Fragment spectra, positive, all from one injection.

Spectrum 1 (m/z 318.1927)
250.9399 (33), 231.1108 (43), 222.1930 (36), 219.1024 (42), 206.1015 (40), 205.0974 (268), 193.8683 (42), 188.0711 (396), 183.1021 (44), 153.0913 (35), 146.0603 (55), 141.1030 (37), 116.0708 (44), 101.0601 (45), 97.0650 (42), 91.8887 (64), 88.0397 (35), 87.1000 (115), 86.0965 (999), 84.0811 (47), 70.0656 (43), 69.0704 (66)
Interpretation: Best ion formula, uncertain: C15H28NO6+. This scan alone may not settle the call. Retention 2.6 min.
Fragment ions: m/z 219.1024 C13H15O3+ (C2H13NO3 lost); m/z 183.1021 C10H15O3+; m/z 101.0601 C5H9O2+; m/z 97.0650 C6H9O+; m/z 69.0704 C5H9+

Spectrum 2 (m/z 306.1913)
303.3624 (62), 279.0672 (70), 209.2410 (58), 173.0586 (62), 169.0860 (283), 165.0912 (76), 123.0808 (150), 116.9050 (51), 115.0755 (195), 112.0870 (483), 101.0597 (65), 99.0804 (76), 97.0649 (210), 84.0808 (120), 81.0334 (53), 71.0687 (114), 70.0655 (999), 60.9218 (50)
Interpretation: Best ion formula, uncertain: C14H28NO6+. This ion alone may not settle the call. Retention 2.6 min.
Fragment ions: m/z 165.0912 C10H13O2+; m/z 123.0808 C8H11O+; m/z 115.0755 C6H11O2+; m/z 101.0597 C5H9O2+; m/z 99.0804 C6H11O+; m/z 97.0649 C6H9O+; m/z 84.0808 C5H10N+; m/z 81.0334 C5H5O+; m/z 70.0655 C4H8N+

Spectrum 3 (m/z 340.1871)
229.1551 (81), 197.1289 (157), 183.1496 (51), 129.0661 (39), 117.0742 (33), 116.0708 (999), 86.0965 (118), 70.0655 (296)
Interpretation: Tentatively CCC(C)C(NC(=O)C1CCC(=O)N1)C(=O)N1CCCC1C(=O)O or a related isomer (C16H25N3O5, [M+H]+). Retention 2.6 min.
Candidates for C16H25N3O5 [M+H]+, with the chance of each: 0.60 CCC(C)C(NC(=O)C1CCC(=O)N1)C(=O)N1CCCC1C(=O)O; 0.11 CC(C)CC(NC(=O)C1CCC(=O)N1)C(=O)N1CCCC1C(=O)O; 0.29 not listed
Fragment ions: m/z 229.1551 C11H21N2O3+; m/z 197.1289 C10H17N2O2+; m/z 183.1496 C10H19N2O+; m/z 116.0708 C5H10NO2+; m/z 86.0965 C5H12N+; m/z 70.0655 C4H8N+

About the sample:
Organism or sample type: Mus musculus
Mass spectrometer: Q Exactive
Material: feces
Treatment: mono-colonized with Klebsiella sp
Data set: Mono-Colonized GF Reporter Mice
